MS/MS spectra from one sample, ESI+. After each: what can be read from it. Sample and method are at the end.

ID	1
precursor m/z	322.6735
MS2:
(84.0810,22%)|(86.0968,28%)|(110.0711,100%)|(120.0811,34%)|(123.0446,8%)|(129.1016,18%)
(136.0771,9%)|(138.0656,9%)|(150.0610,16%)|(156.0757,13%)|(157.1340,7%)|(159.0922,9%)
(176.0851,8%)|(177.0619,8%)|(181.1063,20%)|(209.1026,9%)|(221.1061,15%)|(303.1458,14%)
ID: Small ions: 120.0811 C8H10N+, 86.0968 C5H12N+, 84.0810 C5H10N+. Formula: undetermined. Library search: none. Elutes at 186 s.

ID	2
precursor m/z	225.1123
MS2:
(91.0542,31%) C7H7+|(95.0492,8%) C6H7O+|(105.0704,18%) C8H9+|(117.0533,10%) C5H9O3+|(117.0681,11%)|(119.0851,83%) C9H11+
(120.0877,7%)|(123.0794,9%) C8H11O+|(131.0851,6%) C10H11+ (C2H6O4 lost)|(133.1018,27%)|(135.0621,9%)|(137.0961,27%) C9H13O+ (C3H4O3 lost)
(144.0447,7%)|(145.0481,22%) C6H9O4+ (C6H8 lost)|(161.0952,9%) C11H13O+ (CH2O2 + H2O lost)|(162.0546,39%)|(163.0581,100%)|(164.0603,8%)
ID: The ion is C12H17O4+. Elutes at 196 s.

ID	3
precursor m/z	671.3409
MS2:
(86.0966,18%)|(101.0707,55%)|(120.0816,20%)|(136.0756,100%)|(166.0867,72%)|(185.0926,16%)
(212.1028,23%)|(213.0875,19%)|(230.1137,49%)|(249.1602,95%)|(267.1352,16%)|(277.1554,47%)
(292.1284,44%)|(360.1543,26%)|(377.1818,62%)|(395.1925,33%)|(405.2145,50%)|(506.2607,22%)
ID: Small ions: 166.0867 C9H12NO2+, 136.0756 C8H10NO+, 101.0707 C4H9N2O+, 86.0966 C5H12N+. Formula: undetermined. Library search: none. Elutes at 205 s.

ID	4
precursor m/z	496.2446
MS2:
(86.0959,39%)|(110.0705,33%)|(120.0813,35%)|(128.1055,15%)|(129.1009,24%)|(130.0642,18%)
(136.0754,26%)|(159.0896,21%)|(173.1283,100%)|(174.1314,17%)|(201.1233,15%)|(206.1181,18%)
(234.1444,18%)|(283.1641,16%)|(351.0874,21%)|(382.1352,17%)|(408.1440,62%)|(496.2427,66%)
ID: Small ions: 130.0642 C9H8N+, 120.0813 C8H10N+, 110.0705 C5H8N3+, 86.0959 C5H12N+. Formula: undetermined. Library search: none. Elutes at 208 s.

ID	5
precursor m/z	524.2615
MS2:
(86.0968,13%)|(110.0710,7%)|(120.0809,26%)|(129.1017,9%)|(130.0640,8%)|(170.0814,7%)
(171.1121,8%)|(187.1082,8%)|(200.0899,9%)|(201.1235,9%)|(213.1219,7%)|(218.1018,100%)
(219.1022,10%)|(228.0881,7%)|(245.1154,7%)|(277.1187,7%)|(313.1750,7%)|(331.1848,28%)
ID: Small ions: 170.0814 C8H12NO3+, 130.0640 C9H8N+, 120.0809 C8H10N+, 86.0968 C5H12N+. Formula: undetermined. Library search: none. Elutes at 226 s.

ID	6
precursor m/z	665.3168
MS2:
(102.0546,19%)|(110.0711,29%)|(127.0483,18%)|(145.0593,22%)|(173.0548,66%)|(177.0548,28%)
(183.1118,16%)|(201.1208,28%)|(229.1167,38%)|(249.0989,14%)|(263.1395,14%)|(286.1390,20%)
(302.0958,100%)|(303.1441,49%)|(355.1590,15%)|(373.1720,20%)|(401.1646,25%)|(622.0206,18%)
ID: Small ions: 173.0548 C6H9N2O4+, 145.0593 C5H9N2O3+, 102.0546 C4H8NO2+. Formula: undetermined. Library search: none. Elutes at 254 s.

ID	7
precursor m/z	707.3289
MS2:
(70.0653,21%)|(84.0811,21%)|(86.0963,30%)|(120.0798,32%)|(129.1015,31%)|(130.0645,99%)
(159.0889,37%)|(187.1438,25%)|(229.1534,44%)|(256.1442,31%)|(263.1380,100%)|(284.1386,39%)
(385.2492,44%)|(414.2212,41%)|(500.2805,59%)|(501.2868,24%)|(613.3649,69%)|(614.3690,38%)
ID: Small ions: 130.0645 C9H8N+, 120.0798 C8H10N+, 86.0963 C5H12N+, 84.0811 C5H10N+, 70.0653 C4H8N+. Formula: undetermined. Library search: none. Elutes at 259 s.

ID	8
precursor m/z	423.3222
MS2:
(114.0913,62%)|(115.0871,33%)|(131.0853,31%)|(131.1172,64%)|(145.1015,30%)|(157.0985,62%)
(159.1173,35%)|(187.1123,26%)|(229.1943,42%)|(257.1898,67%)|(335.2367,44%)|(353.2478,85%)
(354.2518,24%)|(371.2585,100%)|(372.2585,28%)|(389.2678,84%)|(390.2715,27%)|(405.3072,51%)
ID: Small ions: 159.1173 C12H15+, 145.1015 C11H13+, 131.0853 C10H11+, 115.0871 C5H11N2O+, 114.0913 C6H12NO+. Candidate ion formulas, none certain: C24H43N2O4+ (54% of fragment height). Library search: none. Elutes at 318 s.

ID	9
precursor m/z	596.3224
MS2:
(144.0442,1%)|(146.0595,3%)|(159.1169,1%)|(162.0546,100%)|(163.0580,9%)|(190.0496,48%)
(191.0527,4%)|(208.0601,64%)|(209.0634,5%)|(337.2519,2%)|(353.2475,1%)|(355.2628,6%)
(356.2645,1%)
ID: Candidate ion formulas, none certain: C31H50NO8S+ (98% of fragment height). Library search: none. Elutes at 335 s.

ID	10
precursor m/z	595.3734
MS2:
(159.0924,3%)|(162.0545,100%) C9H8NO2+|(163.0573,6%)|(188.0706,14%) C11H10NO2+|(190.0495,40%) C10H8NO3+|(191.0529,2%)
(199.1482,2%)|(205.0964,9%) C11H13N2O2+|(208.0598,49%) C10H10NO4+|(209.0622,4%)|(213.1623,3%)|(319.2410,5%) C24H31+
(337.2526,13%) C24H33O+|(338.2562,4%)|(355.2630,11%) C24H35O2+|(356.2671,3%)|(541.3428,9%) C35H45N2O3+ (3 H2O lost)|(542.3475,4%)
ID: Tentative composition C35H51N2O6+. Elutes at 337 s.
Possible structures for C35H50N2O6 [M+H]+ (probability): Trp-CA, CC(CCC(=O)NC(Cc1c[nH]c2ccccc12)C(=O)O)C1CCC2C3C(O)CC4CC(O)CCC4(C)C3CC(O)C12C (0.07) | CC(CCC(=O)NCCCN1C(=O)c2ccccc2C1=O)C1CCC2C3C(O)CC4CC(O)CCC4(C)C3CC(O)C12C (0.05) | CC(CCC(=O)NCCCN1C(=O)C(=O)c2ccccc21)C1CCC2C3C(O)CC4CC(O)CCC4(C)C3CC(O)C12C (0.05) | something else (0.83)

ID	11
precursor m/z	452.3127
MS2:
(86.0960,22%) C5H12N+|(97.0659,12%)|(100.0752,77%) C5H10NO+|(104.1068,99%) C5H14NO+|(119.0853,10%) C9H11+|(124.9994,58%) C2H6O4P+
(149.0957,16%) C10H13O+|(159.1160,13%) C12H15+|(166.0615,25%) C5H13NO3P+|(181.0248,20%) C5H10O5P+|(184.0729,97%) C5H15NO4P+|(240.0980,40%) C8H19NO5P+
(317.1804,10%)|(334.3101,19%)|(335.1887,19%)|(353.1984,17%)|(450.4035,100%)|(452.3110,85%) C22H47NO6P+ (precursor)
ID: The ion is C22H47NO6P+. Likely class: Glycerophospholipids. Elutes at 373 s.

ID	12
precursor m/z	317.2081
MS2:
(91.0524,5%)|(107.0861,7%) C8H11+|(113.0570,7%) C4H10NaO2+|(119.0847,7%) C9H11+|(121.0994,5%)|(123.0787,9%) C6H12NaO+
(133.1027,4%)|(139.0731,6%) C6H12NaO2+|(139.1113,5%) C9H15O+|(149.0951,5%) C10H13O+|(153.0904,5%) C9H13O2+|(171.0309,4%)
(177.0875,4%) C9H14NaO2+|(317.2064,100%) C18H30NaO3+ (precursor)
ID: Tentative composition C18H30NaO3+. Elutes at 405 s.

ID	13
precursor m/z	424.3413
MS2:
(85.0285,17%) C4H5O2+|(95.0846,12%) C7H11+|(109.1003,16%) C8H13+|(121.1009,12%) C9H13+|(133.0999,10%) C10H13+|(135.1161,14%) C10H15+
(147.1152,14%) C11H15+|(149.1326,10%) C11H17+|(151.0740,15%) C9H11O2+|(163.1472,14%) C12H19+|(175.1464,16%) C13H19+|(215.1790,19%) C16H23+
(235.1670,12%) C15H23O2+|(261.1817,9%)|(289.2122,11%)|(339.2661,14%) C24H35O+ (CH11NO3 lost)|(371.2935,100%) C25H39O2+ (2 H2O + NH3 lost)|(372.2963,24%)
ID: [M+NH4]+ of C25H42O4; probably Methyl Deoxycholate, COC(=O)CCC(C)C1CCC2C3CCC4CC(O)CCC4(C)C3CC(O)C12C or a near isomer. Likely class: Steroids and steroid derivatives. Elutes at 419 s.
Possible structures for C25H42O4 [M+NH4]+ (probability): Methyl Deoxycholate, COC(=O)CCC(C)C1CCC2C3CCC4CC(O)CCC4(C)C3CC(O)C12C (0.38) | COC(=O)CCC(C)C1CCC2C3C(O)CC4CC(O)CCC4(C)C3CCC12C (0.08) | COC(=O)CCC(C)C1CCC2C3CC(O)C4CC(O)CCC4(C)C3CCC12C (0.04) | COC(=O)CCC(C)C1CCC2C3CCC4CC(O)CCC4(C)C3C(O)CC12C (0.03) | something else (0.47)

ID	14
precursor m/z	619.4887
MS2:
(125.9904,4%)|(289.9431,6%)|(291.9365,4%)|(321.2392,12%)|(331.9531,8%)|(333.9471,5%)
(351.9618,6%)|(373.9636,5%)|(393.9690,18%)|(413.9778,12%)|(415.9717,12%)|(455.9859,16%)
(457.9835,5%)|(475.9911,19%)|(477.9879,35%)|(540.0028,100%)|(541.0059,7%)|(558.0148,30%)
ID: Tentative composition C36H68NaO6+. A better scan would help confirm this. Much of the strong signal is not assigned to this ion. Elutes at 443 s.

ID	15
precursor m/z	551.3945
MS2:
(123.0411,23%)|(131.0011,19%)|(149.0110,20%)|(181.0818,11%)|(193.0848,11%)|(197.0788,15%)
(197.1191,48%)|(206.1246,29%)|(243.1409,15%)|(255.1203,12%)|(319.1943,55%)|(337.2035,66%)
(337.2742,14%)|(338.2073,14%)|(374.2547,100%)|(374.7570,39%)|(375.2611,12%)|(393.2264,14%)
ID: Formula: undetermined. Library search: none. Elutes at 458 s.

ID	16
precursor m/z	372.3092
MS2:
(81.0701,45%) C6H9+|(93.0691,20%) C7H9+|(95.0845,60%) C7H11+|(107.0854,19%) C8H11+|(109.1008,36%) C8H13+|(121.1015,47%) C9H13+
(123.0405,20%)|(123.0800,19%) C8H11O+|(123.1154,20%) C9H15+|(130.9997,69%)|(147.1160,20%) C11H15+|(149.0109,29%)
(149.1322,20%) C11H17+|(161.1332,17%)|(245.2260,28%) C18H29+|(263.2346,47%) C18H31O+|(319.1929,72%)|(337.2035,100%)
ID: The ion is C21H42NO4+. Elutes at 458 s.

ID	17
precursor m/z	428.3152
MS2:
(95.0862,2%)|(103.0530,3%)|(120.0798,100%) C8H10N+|(121.0835,11%)|(123.0407,3%)|(123.1157,3%)
(131.0463,2%)|(137.1302,2%)|(149.0588,5%) C9H9O2+|(165.0910,2%)|(166.0853,54%) C9H12NO2+|(167.0888,4%)
(181.0823,3%)|(197.0748,3%)|(209.0767,5%)|(223.0939,3%)|(237.1095,2%)|(255.1202,3%)
ID: Tentatively the lipid FA 18:2 amide of phenylalanine (C27H41NO3, [M+H]+). Elutes at 481 s.

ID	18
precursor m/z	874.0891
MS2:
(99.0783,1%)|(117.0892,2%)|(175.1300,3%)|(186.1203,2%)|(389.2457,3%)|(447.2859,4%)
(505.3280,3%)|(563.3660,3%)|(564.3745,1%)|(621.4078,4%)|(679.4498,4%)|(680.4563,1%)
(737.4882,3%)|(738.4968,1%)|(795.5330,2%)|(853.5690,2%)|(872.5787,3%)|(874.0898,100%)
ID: Formula: undetermined. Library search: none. Elutes at 592 s.

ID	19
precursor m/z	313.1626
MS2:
(109.0649,10%) C7H9O+|(113.0591,8%) C6H9O2+|(123.0428,31%)|(123.0811,13%)|(133.1018,7%)|(138.0649,8%)
(165.0877,9%) C8H14NaO2+|(181.0829,100%) C8H14NaO3+|(183.0627,61%) C7H12NaO4+|(195.1016,20%) C11H15O3+|(197.0799,15%)|(237.1098,11%)
(239.0861,10%)|(253.1368,17%)|(255.1204,12%)|(311.1472,21%)|(311.1850,9%)|(313.1608,31%) C14H26NaO6+ (precursor)
ID: C14H26NaO6+; most likely C14H26O6 as [M+Na]+. No structure assigned. Elutes at 637 s.

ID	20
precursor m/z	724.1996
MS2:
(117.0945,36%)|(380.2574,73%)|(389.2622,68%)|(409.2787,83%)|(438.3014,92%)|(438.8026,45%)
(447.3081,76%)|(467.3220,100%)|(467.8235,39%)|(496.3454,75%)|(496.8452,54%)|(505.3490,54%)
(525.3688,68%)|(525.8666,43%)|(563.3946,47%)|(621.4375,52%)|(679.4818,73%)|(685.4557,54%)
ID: Formula: undetermined. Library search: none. Elutes at 674 s.

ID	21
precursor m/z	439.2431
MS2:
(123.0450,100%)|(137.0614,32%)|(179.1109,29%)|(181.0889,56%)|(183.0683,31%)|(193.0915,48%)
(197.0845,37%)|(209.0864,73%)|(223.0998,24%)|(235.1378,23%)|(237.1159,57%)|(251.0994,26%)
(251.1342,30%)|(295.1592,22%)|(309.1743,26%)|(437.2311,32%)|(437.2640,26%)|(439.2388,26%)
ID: Formula: undetermined. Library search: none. Elutes at 683 s.

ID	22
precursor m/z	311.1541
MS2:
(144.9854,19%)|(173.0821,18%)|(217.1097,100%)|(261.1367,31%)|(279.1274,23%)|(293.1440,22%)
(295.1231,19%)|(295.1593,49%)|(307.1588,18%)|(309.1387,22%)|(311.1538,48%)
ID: Mass differences fit H2O to 293.1440, CH4O to 279.1274. Formula: undetermined. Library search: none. Elutes at 711 s.

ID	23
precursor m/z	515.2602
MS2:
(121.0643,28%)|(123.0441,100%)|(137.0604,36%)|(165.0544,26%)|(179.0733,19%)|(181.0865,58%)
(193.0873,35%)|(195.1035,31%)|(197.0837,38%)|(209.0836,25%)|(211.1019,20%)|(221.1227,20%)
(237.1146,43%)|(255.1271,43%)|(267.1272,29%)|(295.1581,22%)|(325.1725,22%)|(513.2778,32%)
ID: Formula: undetermined. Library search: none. Elutes at 712 s.

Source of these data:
Source: Mus musculus
MS platform: maXis
Preparation in this study: Fecal samples extracted with methanol; C18 reversed-phase UHPLC, Bruker maXis Impact, positive polarity LC-MS/MS.
This injection: material: feces; extract: methanol; method: C18 RP-UHPLC, positive mode, maXis Impact
Title: SEED Mouse Fecal
